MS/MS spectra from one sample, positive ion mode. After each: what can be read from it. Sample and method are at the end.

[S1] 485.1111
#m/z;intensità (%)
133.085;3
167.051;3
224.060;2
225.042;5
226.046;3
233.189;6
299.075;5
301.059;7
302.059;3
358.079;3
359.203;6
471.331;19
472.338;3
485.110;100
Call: Ion formula probably C23H21F3N2NaO3S+. Another ion of the same compound would help confirm this. Confidence 0.76. Retention time: 9.2 min.

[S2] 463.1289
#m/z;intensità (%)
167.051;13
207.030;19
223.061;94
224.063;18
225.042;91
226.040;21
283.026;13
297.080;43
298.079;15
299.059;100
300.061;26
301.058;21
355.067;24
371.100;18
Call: No annotation. Retention time: 9.2 min.

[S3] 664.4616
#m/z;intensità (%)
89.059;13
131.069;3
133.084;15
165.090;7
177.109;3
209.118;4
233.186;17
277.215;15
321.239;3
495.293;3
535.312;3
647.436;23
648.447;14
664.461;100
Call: Tentatively Oxtoxynol-10, CC(C)(C)CC(C)(C)c1ccc(OCCOCCOCCOCCOCCOCCOCCOCCOCCOCCO)cc1 (C34H62O11, [M+NH4]+). Confidence 0.57. Retention time: 9.2 min.
Ranked candidates for C34H62O11 [M+NH4]+: Oxtoxynol-10, CC(C)(C)CC(C)(C)c1ccc(OCCOCCOCCOCCOCCOCCOCCOCCOCCOCCO)cc1, p=57%; CCCCCCCCc1ccc(OCCOCCOCCOCCOCCOCCOCCOCCOCCOCCO)cc1, p=10%; CCCCCC(C)(C)c1ccc(OCCOCCOCCOCCOCCOCCOCCOCCOCCOCCO)cc1, p=4%; other, p=29%
Assigned peaks: m/z 89.059 C4H9O2+; m/z 131.069 C6H11O3+; m/z 133.084 C6H13O3+; m/z 165.090 C10H13O2+; m/z 209.118 C12H17O3+; m/z 277.215 C18H29O2+; m/z 321.239 C20H33O3+; m/z 535.312 C26H47O11+; m/z 647.436 C34H63O11+ (NH3 lost); m/z 664.461 precursor

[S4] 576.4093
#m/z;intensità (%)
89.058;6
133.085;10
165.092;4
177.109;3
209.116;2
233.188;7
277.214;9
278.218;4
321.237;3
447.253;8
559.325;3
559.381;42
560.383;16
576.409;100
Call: Likely Anapoe-X-114, CC(C)(C)CC(C)(C)c1ccc(OCCOCCOCCOCCOCCOCCOCCOCCO)cc1 (C30H54O9, [M+NH4]+). Class: Benzene and substituted derivatives. Confidence 0.74. Retention time: 9.2 min.
Ranked candidates for C30H54O9 [M+NH4]+: Anapoe-X-114, CC(C)(C)CC(C)(C)c1ccc(OCCOCCOCCOCCOCCOCCOCCOCCO)cc1, p=74%; CCCCCCCCc1ccc(OCCOCCOCCOCCOCCOCCOCCOCCO)cc1, p=4%; other, p=22%
Assigned peaks: m/z 89.058 C4H9O2+ (*CCOCCO); m/z 133.085 C6H13O3+ (*CCOCCOCCO); m/z 165.092 C10H13O2+; m/z 209.116 C12H17O3+; m/z 233.188 C16H25O+ (*CCOc1ccc(C(C)(C)CC(C)(C)C)cc1); m/z 277.214 C18H29O2+ (*CCOCCOc1ccc(C(C)(C)CC(C)(C)C)cc1); m/z 447.253 C22H39O9+ (*c1ccc(OCCOCCOCCOCCOCCOCCOCCOCCO)cc1); m/z 559.381 C30H55O9+ (NH3 lost); m/z 576.409 precursor

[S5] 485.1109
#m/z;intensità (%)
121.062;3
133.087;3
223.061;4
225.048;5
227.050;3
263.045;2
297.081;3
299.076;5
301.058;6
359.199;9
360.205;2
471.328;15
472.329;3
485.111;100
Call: Ion formula probably C23H21F3N2NaO3S+. Another ion of the same compound would help confirm this. Confidence 0.75. Retention time: 9.2 min.
Assigned peaks: m/z 121.062 C6H10NaO+; m/z 485.111 precursor

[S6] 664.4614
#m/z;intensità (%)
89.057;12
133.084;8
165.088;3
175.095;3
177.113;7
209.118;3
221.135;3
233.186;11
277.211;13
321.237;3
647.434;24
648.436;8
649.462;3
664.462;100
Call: The ion is C34H66NO11+. This scan alone may not settle the call. Retention time: 9.2 min.

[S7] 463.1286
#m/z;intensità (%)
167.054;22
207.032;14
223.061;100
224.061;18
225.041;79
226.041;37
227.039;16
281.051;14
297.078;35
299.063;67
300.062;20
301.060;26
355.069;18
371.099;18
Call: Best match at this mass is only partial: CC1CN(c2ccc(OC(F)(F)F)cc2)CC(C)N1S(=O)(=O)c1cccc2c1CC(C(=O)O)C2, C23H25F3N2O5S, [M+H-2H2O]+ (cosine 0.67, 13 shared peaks). Retention time: 9.2 min.

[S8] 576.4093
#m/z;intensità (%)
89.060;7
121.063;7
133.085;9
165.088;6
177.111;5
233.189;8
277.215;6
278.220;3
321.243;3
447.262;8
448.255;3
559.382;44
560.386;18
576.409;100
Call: Likely Anapoe-X-114, CC(C)(C)CC(C)(C)c1ccc(OCCOCCOCCOCCOCCOCCOCCOCCO)cc1 (C30H54O9, [M+NH4]+). Class: Benzene and substituted derivatives. Confidence 0.74. Retention time: 9.2 min.
Ranked candidates for C30H54O9 [M+NH4]+: Anapoe-X-114, CC(C)(C)CC(C)(C)c1ccc(OCCOCCOCCOCCOCCOCCOCCOCCO)cc1, p=74%; CCCCCCCCc1ccc(OCCOCCOCCOCCOCCOCCOCCOCCO)cc1, p=4%; other, p=22%
Assigned peaks: m/z 89.060 C4H9O2+ (*CCOCCO); m/z 121.063 C8H9O+; m/z 133.085 C6H13O3+ (*CCOCCOCCO); m/z 177.111 C8H17O4+ (*CCOCCOCCOCCO); m/z 233.189 C16H25O+ (*CCOc1ccc(C(C)(C)CC(C)(C)C)cc1); m/z 277.215 C18H29O2+ (*CCOCCOc1ccc(C(C)(C)CC(C)(C)C)cc1); m/z 448.255 C21H38NO9+; m/z 559.382 C30H55O9+ (NH3 lost); m/z 576.409 precursor

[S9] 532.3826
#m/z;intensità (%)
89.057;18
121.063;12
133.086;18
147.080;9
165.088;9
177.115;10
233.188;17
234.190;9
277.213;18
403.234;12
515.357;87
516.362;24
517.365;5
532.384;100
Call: Likely CC(C)(C)CC(C)(C)c1ccc(OCCOCCOCCOCCOCCOCCOCCO)cc1 (C28H50O8, [M+NH4]+). Class: Benzene and substituted derivatives. Confidence 0.74. Retention time: 9.2 min.
Ranked candidates for C28H50O8 [M+NH4]+: CC(C)(C)CC(C)(C)c1ccc(OCCOCCOCCOCCOCCOCCOCCO)cc1, p=74%; CCCCCC(C)(C)c1ccc(OCCOCCOCCOCCOCCOCCOCCO)cc1, p=4%; other, p=22%
Assigned peaks: m/z 121.063 C8H9O+; m/z 147.080 C10H11O+; m/z 233.188 C16H25O+ (*CCOc1ccc(C(C)(C)CC(C)(C)C)cc1); m/z 277.213 C18H29O2+ (*CCOCCOc1ccc(C(C)(C)CC(C)(C)C)cc1); m/z 403.234 C20H35O8+ (*c1ccc(OCCOCCOCCOCCOCCOCCOCCO)cc1); m/z 515.357 C28H51O8+ (NH3 lost); m/z 532.384 precursor

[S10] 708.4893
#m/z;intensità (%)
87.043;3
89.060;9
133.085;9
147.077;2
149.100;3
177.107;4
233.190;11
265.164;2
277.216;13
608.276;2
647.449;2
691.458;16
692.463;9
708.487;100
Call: Ion formula probably C36H70NO12+. Confidence 0.57. Retention time: 9.2 min.
Assigned peaks: m/z 87.043 C4H7O2+; m/z 89.060 C4H9O2+; m/z 133.085 C6H13O3+; m/z 233.190 C16H25O+; m/z 265.164 C12H25O6+; m/z 277.216 C18H29O2+; m/z 691.458 C36H67O12+ (NH3 lost); m/z 708.487 precursor

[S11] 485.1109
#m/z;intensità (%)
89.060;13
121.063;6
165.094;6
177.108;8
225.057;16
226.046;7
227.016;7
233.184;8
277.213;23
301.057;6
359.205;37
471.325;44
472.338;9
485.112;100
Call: The ion is C23H21F3N2NaO3S+. Another ion of the same compound would help confirm this. Retention time: 9.2 min.

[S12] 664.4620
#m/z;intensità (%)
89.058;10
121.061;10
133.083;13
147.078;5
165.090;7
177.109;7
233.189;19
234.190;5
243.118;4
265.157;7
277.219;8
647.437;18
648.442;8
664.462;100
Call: Tentatively Oxtoxynol-10, CC(C)(C)CC(C)(C)c1ccc(OCCOCCOCCOCCOCCOCCOCCOCCOCCOCCO)cc1 (C34H62O11, [M+NH4]+). Class: Benzene and substituted derivatives. Confidence 0.56. Retention time: 9.3 min.
Ranked candidates for C34H62O11 [M+NH4]+: Oxtoxynol-10, CC(C)(C)CC(C)(C)c1ccc(OCCOCCOCCOCCOCCOCCOCCOCCOCCOCCO)cc1, p=56%; CCCCCCCCc1ccc(OCCOCCOCCOCCOCCOCCOCCOCCOCCOCCO)cc1, p=10%; CCCCCC(C)(C)c1ccc(OCCOCCOCCOCCOCCOCCOCCOCCOCCOCCO)cc1, p=4%; other, p=30%
Assigned peaks: m/z 89.058 C4H9O2+; m/z 165.090 C10H13O2+; m/z 233.189 C16H25O+; m/z 243.118 C19H15+; m/z 265.157 C19H21O+; m/z 647.437 C34H63O11+ (NH3 lost); m/z 664.462 precursor

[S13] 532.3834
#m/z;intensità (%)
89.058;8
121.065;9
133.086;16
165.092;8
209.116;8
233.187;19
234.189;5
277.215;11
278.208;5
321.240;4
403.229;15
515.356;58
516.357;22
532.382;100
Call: Likely CC(C)(C)CC(C)(C)c1ccc(OCCOCCOCCOCCOCCOCCOCCO)cc1 (C28H50O8, [M+NH4]+). Class: Benzene and substituted derivatives. Confidence 0.74. Retention time: 9.3 min.
Ranked candidates for C28H50O8 [M+NH4]+: CC(C)(C)CC(C)(C)c1ccc(OCCOCCOCCOCCOCCOCCOCCO)cc1, p=74%; CCCCCC(C)(C)c1ccc(OCCOCCOCCOCCOCCOCCOCCO)cc1, p=4%; other, p=22%
Assigned peaks: m/z 121.065 C8H9O+; m/z 165.092 C10H13O2+; m/z 209.116 C12H17O3+; m/z 277.215 C18H29O2+ (*CCOCCOc1ccc(C(C)(C)CC(C)(C)C)cc1); m/z 403.229 C20H35O8+ (*c1ccc(OCCOCCOCCOCCOCCOCCOCCO)cc1); m/z 515.356 C28H51O8+ (NH3 lost); m/z 532.382 precursor

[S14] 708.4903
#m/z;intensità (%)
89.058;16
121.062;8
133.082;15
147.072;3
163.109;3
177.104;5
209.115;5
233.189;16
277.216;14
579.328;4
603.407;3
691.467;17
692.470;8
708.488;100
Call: Ion C36H70NO12+, likely [M+NH4]+ of C36H66O12; structure open. This scan alone may not settle the call. Confidence 0.89. Retention time: 9.3 min.
Ranked candidates for C36H66O12 [M+NH4]+: Octoxynol-11, CC(C)(C)CC(C)(C)c1ccc(OCCOCCOCCOCCOCCOCCOCCOCCOCCOCCOCCO)cc1, p=20%; CCCCCCCCc1ccc(OCCOCCOCCOCCOCCOCCOCCOCCOCCOCCOCCO)cc1, p=12%; other, p=68%
Assigned peaks: m/z 89.058 C4H9O2+; m/z 209.115 C12H17O3+; m/z 233.189 C16H25O+; m/z 277.216 C18H29O2+; m/z 603.407 C32H59O10+; m/z 691.467 C36H67O12+ (NH3 lost); m/z 708.488 precursor

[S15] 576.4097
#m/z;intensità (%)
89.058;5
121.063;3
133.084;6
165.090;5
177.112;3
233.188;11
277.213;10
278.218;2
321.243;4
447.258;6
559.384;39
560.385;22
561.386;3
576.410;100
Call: Likely Anapoe-X-114, CC(C)(C)CC(C)(C)c1ccc(OCCOCCOCCOCCOCCOCCOCCOCCO)cc1 (C30H54O9, [M+NH4]+). Class: Benzene and substituted derivatives. Confidence 0.74. Retention time: 9.3 min.
Ranked candidates for C30H54O9 [M+NH4]+: Anapoe-X-114, CC(C)(C)CC(C)(C)c1ccc(OCCOCCOCCOCCOCCOCCOCCOCCO)cc1, p=74%; CCCCCCCCc1ccc(OCCOCCOCCOCCOCCOCCOCCOCCO)cc1, p=4%; other, p=22%
Assigned peaks: m/z 89.058 C4H9O2+ (*CCOCCO); m/z 133.084 C6H13O3+ (*CCOCCOCCO); m/z 165.090 C10H13O2+; m/z 177.112 C8H17O4+ (*CCOCCOCCOCCO); m/z 233.188 C16H25O+ (*CCOc1ccc(C(C)(C)CC(C)(C)C)cc1); m/z 277.213 C18H29O2+ (*CCOCCOc1ccc(C(C)(C)CC(C)(C)C)cc1); m/z 447.258 C22H39O9+ (*c1ccc(OCCOCCOCCOCCOCCOCCOCCOCCO)cc1); m/z 559.384 C30H55O9+ (NH3 lost); m/z 576.410 precursor

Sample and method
Species: Citrus sinensis
Instrument: maXis 4G
Sample metadata: material: leaf; extract: ethanol (100%)
Project: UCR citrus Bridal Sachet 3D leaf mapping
Keywords: citrus, orange, HLB, greening, leaf
